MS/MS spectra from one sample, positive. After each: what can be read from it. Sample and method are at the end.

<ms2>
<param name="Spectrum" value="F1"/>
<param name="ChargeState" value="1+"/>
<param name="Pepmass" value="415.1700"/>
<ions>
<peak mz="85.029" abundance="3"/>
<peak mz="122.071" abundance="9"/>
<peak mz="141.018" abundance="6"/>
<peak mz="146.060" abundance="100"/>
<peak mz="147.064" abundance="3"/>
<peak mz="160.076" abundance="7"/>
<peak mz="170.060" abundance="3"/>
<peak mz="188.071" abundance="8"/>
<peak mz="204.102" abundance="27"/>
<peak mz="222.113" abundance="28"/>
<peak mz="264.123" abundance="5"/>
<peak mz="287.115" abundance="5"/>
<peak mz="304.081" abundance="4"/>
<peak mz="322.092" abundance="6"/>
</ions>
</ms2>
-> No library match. Formula candidates: C18H27N2O9+ (score 0.70, explains 91%). Elutes at 0.7 min.

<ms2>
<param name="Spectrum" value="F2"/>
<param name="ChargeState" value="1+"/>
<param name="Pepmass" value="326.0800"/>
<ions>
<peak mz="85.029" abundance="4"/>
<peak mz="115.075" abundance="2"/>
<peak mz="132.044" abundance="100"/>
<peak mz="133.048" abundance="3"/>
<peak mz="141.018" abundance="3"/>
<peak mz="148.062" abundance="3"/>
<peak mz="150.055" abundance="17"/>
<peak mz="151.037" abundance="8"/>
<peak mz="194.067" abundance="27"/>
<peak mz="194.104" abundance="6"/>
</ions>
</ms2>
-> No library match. No confident formula. Elutes at 0.7 min.

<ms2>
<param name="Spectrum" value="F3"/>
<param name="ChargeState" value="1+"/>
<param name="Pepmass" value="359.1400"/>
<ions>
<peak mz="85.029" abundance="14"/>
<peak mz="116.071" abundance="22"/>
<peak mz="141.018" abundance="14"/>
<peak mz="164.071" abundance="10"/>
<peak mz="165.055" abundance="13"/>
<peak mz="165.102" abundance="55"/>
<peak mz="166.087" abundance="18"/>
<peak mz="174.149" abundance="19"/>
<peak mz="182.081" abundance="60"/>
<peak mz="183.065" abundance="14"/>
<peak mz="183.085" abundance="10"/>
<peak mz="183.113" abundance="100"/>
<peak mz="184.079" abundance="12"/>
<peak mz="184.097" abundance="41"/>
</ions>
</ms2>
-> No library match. No confident formula. Small ions: 166.087 C9H12NO2+, 165.102 C9H13N2O+, 116.071 C5H10NO2+, 85.029 C4H5O2+. Elutes at 0.8 min.

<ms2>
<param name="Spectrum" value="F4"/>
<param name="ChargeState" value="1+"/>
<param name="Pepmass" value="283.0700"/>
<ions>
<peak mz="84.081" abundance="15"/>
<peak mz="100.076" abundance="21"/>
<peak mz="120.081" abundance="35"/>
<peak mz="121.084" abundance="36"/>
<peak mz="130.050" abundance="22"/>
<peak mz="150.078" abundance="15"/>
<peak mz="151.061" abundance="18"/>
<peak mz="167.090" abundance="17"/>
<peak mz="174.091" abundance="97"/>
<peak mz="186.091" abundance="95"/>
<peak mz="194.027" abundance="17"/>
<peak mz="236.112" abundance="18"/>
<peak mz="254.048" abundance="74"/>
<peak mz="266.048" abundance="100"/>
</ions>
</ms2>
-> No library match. No confident formula. Small ions: 151.061 C6H7N4O+, 130.050 C5H8NO3+, 120.081 C8H10N+, 100.076 C5H10NO+, 84.081 C5H10N+. Often a marker: 120.081 (phenylalanine immonium), 84.081 (lysine or pipecolate immonium); isomers are possible. Elutes at 0.8 min.

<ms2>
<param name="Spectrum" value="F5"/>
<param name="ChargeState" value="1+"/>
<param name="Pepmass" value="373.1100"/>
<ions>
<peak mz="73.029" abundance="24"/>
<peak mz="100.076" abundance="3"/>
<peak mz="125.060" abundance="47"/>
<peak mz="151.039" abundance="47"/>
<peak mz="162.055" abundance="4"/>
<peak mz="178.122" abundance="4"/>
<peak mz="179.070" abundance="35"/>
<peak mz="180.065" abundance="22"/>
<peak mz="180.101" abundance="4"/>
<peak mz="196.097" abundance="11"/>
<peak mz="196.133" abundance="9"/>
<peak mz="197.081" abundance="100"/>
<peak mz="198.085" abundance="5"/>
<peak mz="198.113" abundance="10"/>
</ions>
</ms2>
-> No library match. Formula candidates: C12H25N2O7S2+ (score 0.22, explains 98%). Small ions: 125.060 C7H9O2+, 73.029 C3H5O2+. Elutes at 0.9 min.

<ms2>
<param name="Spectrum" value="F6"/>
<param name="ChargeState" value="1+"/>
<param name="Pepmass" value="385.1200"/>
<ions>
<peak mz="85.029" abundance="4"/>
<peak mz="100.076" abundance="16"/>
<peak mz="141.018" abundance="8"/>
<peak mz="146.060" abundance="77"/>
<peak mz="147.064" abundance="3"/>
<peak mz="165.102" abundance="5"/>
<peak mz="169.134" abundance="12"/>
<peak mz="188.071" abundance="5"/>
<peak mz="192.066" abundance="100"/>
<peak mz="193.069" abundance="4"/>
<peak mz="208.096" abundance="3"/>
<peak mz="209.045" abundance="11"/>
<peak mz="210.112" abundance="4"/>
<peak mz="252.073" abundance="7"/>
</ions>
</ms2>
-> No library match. No confident formula. Small ions: 169.134 C9H17N2O+, 165.102 C9H13N2O+, 100.076 C5H10NO+. Elutes at 1.0 min.

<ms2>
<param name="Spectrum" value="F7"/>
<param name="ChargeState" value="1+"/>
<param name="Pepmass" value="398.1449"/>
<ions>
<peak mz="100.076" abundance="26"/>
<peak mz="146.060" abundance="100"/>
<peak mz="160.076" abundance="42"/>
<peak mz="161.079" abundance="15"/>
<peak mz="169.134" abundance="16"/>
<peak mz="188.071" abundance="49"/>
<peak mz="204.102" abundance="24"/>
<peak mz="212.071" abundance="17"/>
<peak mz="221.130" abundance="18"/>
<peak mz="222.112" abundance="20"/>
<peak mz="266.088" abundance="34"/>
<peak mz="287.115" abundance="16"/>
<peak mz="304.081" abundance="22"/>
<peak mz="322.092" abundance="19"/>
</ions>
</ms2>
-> Fragments: 266.088 C9H16NO8+, 188.071 C11H10NO2+, 160.076 C10H10NO+, 146.060 C9H8NO+. Tentative composition C18H24NO9+. Confidence 0.59. Elutes at 1.0 min.
Candidates for C18H23NO9 [M+H]+, with the chance of each: O=C(Oc1c(CO)[nH]c2ccccc12)C1OC(O)(CO)C(O)C1OCCCO: 21%; not listed: 79%

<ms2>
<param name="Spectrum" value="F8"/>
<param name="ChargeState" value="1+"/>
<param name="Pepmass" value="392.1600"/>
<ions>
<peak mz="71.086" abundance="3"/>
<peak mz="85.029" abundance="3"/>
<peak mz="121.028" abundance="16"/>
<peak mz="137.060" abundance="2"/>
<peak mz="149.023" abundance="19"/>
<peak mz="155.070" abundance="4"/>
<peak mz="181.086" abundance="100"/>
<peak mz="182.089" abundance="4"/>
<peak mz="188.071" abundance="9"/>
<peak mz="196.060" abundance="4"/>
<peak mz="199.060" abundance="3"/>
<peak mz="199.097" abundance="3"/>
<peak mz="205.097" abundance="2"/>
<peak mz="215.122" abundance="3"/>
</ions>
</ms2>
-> Tentative composition C22H22N3O4+. Another ion of the same compound would help confirm this. Confidence 0.61. Elutes at 1.0 min.

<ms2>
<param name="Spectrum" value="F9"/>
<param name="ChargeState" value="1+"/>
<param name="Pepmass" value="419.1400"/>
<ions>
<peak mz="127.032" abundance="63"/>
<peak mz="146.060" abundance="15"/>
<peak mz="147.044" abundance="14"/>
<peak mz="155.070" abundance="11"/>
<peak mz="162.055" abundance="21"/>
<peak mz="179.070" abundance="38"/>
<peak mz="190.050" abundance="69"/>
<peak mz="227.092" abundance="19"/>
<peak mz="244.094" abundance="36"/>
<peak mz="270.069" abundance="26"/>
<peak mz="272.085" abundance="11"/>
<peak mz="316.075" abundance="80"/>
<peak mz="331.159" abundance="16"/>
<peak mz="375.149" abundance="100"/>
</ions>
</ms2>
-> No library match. No confident formula. Small ions: 155.070 C8H11O3+. Elutes at 1.0 min.

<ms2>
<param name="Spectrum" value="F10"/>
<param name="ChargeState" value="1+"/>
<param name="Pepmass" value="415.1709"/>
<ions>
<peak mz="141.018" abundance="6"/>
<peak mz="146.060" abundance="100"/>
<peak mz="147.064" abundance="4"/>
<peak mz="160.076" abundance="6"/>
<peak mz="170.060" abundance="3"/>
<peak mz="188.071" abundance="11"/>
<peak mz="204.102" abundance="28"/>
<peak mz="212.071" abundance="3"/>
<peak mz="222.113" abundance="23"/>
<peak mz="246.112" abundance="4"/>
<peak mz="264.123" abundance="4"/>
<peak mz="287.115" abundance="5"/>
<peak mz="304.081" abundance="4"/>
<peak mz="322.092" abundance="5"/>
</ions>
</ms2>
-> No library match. Formula candidates: C18H27N2O9+ (score 0.70, explains 94%). Elutes at 1.1 min.

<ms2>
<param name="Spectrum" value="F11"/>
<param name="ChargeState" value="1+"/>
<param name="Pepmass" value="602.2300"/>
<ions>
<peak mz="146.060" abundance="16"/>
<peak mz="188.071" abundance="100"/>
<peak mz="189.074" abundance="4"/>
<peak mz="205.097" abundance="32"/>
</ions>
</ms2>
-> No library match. No confident formula. Elutes at 1.1 min.

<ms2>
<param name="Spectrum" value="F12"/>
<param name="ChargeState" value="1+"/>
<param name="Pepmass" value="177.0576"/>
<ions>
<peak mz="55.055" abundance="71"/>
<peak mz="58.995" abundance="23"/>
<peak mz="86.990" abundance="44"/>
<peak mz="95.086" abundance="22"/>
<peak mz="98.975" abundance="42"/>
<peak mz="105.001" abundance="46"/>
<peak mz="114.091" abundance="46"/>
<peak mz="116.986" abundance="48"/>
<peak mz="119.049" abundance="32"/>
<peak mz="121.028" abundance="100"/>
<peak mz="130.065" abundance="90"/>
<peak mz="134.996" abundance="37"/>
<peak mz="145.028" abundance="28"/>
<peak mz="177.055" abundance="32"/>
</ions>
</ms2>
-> The ion is C7H13O3S+. May be an in-source fragment. Elutes at 1.1 min.

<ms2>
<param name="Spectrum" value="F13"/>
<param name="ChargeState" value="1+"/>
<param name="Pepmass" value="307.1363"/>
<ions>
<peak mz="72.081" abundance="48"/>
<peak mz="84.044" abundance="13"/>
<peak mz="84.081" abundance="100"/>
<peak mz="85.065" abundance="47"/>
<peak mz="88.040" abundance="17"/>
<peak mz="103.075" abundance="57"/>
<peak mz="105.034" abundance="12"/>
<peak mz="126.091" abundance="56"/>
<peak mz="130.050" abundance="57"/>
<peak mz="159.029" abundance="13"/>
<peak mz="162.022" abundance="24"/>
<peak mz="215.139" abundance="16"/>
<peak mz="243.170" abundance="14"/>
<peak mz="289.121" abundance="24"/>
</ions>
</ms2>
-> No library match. No confident formula. Small ions: 130.050 C5H8NO3+, 126.091 C7H12NO+, 103.075 C5H11O2+, 84.081 C5H10N+, 72.081 C4H10N+. Often a marker: 84.081 (lysine or pipecolate immonium); isomers are possible. Elutes at 1.2 min.

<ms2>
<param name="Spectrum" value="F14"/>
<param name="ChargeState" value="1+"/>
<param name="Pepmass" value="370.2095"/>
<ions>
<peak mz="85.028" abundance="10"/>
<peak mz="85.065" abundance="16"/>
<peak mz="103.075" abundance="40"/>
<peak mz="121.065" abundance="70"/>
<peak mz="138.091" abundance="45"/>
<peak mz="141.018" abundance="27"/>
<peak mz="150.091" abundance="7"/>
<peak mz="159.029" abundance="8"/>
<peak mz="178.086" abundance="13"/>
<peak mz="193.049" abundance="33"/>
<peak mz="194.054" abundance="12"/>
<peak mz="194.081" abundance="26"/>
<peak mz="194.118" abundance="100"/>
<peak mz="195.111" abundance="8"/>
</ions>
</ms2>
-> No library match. No confident formula. Small ions: 138.091 C8H12NO+, 121.065 C8H9O+, 103.075 C5H11O2+, 85.065 C5H9O+, 85.028 C4H5O2+. Elutes at 1.2 min.

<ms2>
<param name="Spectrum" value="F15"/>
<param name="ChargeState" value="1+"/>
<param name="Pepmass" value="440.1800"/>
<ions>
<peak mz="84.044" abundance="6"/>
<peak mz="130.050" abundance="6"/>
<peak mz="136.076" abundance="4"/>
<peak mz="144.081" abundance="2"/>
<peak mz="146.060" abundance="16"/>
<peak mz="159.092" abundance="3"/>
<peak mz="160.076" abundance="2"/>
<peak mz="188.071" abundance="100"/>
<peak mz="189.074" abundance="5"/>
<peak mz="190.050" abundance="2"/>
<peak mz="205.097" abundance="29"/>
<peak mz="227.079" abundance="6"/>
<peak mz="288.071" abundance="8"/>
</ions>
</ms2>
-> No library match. No confident formula. Small ions: 130.050 C5H8NO3+, 84.044 C4H6NO+. Elutes at 1.3 min.

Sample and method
Source: Homo sapiens
Acquired on: Q Exactive
Study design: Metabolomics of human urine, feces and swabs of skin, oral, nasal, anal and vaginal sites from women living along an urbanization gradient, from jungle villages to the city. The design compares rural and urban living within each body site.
Sample metadata: material: urine; method: C18 positive ESI, Q Exactive; clinical group: healthy; extract: methanol
Dataset: Amerindians UrbanizationGradient
Tags: feces, urine, skin, urban
